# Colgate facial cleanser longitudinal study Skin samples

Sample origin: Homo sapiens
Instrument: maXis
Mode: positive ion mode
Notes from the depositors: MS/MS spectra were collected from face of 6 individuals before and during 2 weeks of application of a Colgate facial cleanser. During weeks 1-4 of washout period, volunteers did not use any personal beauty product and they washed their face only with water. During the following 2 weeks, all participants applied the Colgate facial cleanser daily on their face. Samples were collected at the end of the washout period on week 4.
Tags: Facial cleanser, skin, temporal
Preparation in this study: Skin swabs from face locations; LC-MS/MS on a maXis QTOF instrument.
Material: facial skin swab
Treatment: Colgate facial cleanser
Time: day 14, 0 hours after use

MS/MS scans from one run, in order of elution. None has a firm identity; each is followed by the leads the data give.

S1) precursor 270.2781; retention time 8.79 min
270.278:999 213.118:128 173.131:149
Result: Composition C17H36NO+; not identified further. A better scan would help confirm this.

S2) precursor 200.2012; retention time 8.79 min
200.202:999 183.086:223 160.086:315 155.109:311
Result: Tentative composition C12H26NO+.

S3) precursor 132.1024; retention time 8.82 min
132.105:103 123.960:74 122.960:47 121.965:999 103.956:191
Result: Tentative composition C6H14NO2+. Some main peaks are unassigned, so the spectrum may be mixed.

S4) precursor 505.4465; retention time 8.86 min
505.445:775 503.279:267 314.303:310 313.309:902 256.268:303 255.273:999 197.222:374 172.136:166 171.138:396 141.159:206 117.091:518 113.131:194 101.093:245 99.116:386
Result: Tentative composition C29H61O6+. A better scan would help confirm this.

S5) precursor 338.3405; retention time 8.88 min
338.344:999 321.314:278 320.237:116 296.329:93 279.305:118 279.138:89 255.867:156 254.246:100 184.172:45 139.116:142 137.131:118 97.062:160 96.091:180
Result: C22H44NO+; most likely C22H43NO as [M+H]+. No structure assigned.

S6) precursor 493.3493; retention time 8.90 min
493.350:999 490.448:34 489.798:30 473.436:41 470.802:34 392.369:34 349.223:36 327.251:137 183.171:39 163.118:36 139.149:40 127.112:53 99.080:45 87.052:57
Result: Tentative composition C27H50NaO6+.

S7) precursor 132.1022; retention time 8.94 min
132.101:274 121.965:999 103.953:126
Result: Composition C6H14NO2+; not identified further. Some main peaks are unassigned, so the spectrum may be mixed.

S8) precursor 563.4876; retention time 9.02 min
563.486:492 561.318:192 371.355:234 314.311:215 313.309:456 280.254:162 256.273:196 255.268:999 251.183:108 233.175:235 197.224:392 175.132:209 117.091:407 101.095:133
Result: C32H67O7+; most likely C32H66O7 as [M+H]+. No structure assigned. Likely class: Organooxygen compounds. Estimated probability 0.90.
Peaks:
- m/z 101.095 C6H13O+
- m/z 117.091 C6H13O2+
- m/z 175.132 C9H19O3+
- m/z 233.175 C12H25O4+
- m/z 251.183 C12H27O5+
- m/z 255.268 C17H35O+
- m/z 313.309 C20H41O2+
- m/z 563.486 precursor
Candidates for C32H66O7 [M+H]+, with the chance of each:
- 16% CCCCCCCCCCCCCCOCC(C)OCC(C)OCC(C)OCC(C)OCC(C)OCC(C)O (in silico)
- 84% something else

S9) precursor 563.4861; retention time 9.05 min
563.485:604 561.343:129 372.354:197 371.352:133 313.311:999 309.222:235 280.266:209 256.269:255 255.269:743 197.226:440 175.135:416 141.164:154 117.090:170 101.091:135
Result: C32H67O7+; most likely C32H66O7 as [M+H]+. No structure assigned. Likely class: Organooxygen compounds. A better scan would help confirm this. Estimated probability 0.87.
Peaks:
- m/z 117.090 C6H13O2+
- m/z 141.164 C10H21+
- m/z 197.226 C14H29+
- m/z 255.269 C17H35O+
- m/z 313.311 C20H41O2+
- m/z 371.352 C23H47O3+ (C9H20O4 lost)
- m/z 563.485 precursor
Candidates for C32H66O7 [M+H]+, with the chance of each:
- 13% CCCCCCCCCCCCCCOCC(C)OCC(C)OCC(C)OCC(C)OCC(C)OCC(C)O (in silico)
- 87% something else

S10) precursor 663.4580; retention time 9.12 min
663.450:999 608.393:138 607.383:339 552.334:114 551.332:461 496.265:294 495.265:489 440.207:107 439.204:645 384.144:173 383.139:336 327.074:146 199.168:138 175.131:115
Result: Composition C42H64O4P+; not identified further. A better scan would help confirm this.

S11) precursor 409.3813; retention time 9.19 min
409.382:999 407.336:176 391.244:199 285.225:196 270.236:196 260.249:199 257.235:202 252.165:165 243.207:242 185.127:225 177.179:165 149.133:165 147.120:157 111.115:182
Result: Composition C30H49+; not identified further. A better scan would help confirm this. Some main peaks are unassigned, so the spectrum may be mixed.

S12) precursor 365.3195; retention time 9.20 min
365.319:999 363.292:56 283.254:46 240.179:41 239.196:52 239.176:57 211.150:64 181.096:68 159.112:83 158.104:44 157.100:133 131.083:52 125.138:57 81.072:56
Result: Tentative composition C27H41+. A better scan would help confirm this.

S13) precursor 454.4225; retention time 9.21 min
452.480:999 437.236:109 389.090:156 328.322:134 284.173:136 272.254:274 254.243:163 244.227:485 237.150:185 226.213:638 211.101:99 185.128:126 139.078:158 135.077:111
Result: Tentative composition C28H56NO3+. A better scan would help confirm this. Some main peaks are unassigned, so the spectrum may be mixed.

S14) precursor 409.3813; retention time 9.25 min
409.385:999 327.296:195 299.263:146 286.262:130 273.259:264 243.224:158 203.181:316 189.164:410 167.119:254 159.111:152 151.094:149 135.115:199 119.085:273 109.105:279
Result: Tentative composition C30H49+. A better scan would help confirm this.

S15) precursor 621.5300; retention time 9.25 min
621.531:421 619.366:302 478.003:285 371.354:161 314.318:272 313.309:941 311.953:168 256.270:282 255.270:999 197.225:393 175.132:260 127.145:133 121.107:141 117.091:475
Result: Tentative composition C35H73O8+. A better scan would help confirm this.

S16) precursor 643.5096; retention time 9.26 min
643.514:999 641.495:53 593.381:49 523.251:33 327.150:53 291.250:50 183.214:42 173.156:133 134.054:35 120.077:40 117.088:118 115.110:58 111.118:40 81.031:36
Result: Tentative composition C35H72NaO8+. This ion alone may not settle the call.

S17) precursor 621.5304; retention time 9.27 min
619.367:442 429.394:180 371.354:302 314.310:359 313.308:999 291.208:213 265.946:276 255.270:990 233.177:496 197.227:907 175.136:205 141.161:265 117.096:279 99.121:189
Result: Tentative composition C35H73O8+. A better scan would help confirm this.

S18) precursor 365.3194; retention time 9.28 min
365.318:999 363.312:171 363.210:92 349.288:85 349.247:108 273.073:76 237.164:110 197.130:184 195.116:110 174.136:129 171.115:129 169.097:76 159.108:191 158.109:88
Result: Tentative composition C27H41+. A better scan would help confirm this.

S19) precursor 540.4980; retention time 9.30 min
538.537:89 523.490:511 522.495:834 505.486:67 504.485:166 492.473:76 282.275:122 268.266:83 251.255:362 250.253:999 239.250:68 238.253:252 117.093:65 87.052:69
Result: Composition C33H66NO4+; not identified further. A better scan would help confirm this.

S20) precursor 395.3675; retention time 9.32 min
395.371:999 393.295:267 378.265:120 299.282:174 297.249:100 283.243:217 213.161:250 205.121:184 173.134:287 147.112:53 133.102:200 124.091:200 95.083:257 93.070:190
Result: Small ions: 147.112 C6H15N2O2+, 133.102 C10H13+, 93.070 C7H9+.

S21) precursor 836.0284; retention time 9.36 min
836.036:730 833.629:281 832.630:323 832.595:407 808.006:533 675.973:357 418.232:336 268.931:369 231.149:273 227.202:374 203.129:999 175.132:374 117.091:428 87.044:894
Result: Small ions: 87.044 C4H7O2+.

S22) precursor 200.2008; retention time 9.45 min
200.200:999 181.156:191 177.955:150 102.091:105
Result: C12H26NO+; most likely C12H25NO as [M+H]+. No structure assigned.

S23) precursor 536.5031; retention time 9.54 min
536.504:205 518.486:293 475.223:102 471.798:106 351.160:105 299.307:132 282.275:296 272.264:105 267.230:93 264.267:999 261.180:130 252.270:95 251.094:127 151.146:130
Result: C34H66NO3+; most likely C34H65NO3 as [M+H]+. No structure assigned.

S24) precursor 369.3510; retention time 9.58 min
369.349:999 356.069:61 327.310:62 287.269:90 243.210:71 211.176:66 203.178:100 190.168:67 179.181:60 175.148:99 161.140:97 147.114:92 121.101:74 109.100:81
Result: [M+H-H2O]+ of C27H46O; a weak lead is Cholesterol, CC(C)CCCC(C)C1CCC2C3CC=C4CC(O)CCC4(C)C3CCC12C or something close to it.

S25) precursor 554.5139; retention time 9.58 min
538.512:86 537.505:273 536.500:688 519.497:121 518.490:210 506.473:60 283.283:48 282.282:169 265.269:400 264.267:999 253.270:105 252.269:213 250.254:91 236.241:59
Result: Likely the lipid Cer 34:1;O3 (C34H67NO4, [M+H]+). A better scan would help confirm this. Estimated probability 0.70.
Peaks:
- m/z 250.254 C17H32N+
- m/z 252.269 C17H34N+
- m/z 264.267 C18H34N+
- m/z 518.490 C34H64NO2+ (2 H2O lost)
- m/z 536.500 C34H66NO3+ (H2O lost)

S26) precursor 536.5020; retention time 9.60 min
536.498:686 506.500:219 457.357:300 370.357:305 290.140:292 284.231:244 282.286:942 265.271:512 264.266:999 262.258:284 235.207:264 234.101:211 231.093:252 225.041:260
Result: Likely the lipid Cer 34:2;O2 (C34H65NO3, [M+H]+). Some main peaks are unassigned, so the spectrum may be mixed.

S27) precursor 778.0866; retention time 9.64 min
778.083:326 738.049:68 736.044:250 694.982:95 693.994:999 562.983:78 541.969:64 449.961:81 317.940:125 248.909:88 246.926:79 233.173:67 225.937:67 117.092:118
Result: Neutral losses: C3H6 to 736.044. Small ions: 117.092 C6H13O2+.

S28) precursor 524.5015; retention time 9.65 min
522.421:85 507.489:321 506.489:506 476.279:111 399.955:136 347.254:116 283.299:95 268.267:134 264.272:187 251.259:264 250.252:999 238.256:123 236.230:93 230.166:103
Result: C33H66NO3+; most likely C33H65NO3 as [M+H]+. No structure assigned. Likely class: Sphingolipids. Estimated probability 0.88.
Peaks:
- m/z 250.252 C17H32N+
- m/z 283.299 C19H39O+
- m/z 506.489 C33H64NO2+ (H2O lost)

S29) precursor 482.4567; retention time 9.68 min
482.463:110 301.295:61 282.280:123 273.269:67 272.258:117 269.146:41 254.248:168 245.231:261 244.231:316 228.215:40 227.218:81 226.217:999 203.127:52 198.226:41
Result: C30H60NO3+; most likely C30H59NO3 as [M+H]+. No structure assigned. Likely class: Fatty Acyls. A better scan would help confirm this. Estimated probability 0.89.
Peaks:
- m/z 226.217 C14H28NO+
- m/z 254.248 C16H32NO+
- m/z 272.258 C16H34NO2+
- m/z 282.280 C18H36NO+
